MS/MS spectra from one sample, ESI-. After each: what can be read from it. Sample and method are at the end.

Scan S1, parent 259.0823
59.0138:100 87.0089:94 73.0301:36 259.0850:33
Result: Ion C11H15O7-, likely [M-H]- of C11H16O7; structure open. Confidence 0.72. The spectrum may be mixed. Observed at 1727 s. CE 30.
Peak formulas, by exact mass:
- 59.0138: C2H3O2-
- 73.0301: C3H5O2-
- 87.0089: C3H3O3-
- 259.0850: precursor

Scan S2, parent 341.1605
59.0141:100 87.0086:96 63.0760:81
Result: Ion formula probably C17H25O7-. A better scan would help confirm this. Confidence 0.88. The spectrum may be mixed. Observed at 1727 s. CE 30.
Peak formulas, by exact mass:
- 59.0141: C2H3O2-
- 87.0086: C3H3O3-

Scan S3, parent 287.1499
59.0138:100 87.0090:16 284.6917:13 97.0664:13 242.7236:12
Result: Ion C14H23O6-, likely [M-H]- of C14H24O6; structure open. Confidence 0.76. The spectrum may be mixed. Observed at 1727 s. CE 30.
Peak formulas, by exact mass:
- 59.0138: C2H3O2-
- 87.0090: C3H3O3-
- 97.0664: C6H9O-

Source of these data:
Species: Caenorhabditis elegans
Acquired on: Thermo Orbitrap ID-X Tribrid
This injection: material: whole worms (day 1 adults); medium: NGM plates with OP50, 51 mM NaCl; time: day 1 adult; genotype: osm-8(dr170) mutant; method: negative mode lipidomics, C18; sample source: C.Elegans tissue
Dataset: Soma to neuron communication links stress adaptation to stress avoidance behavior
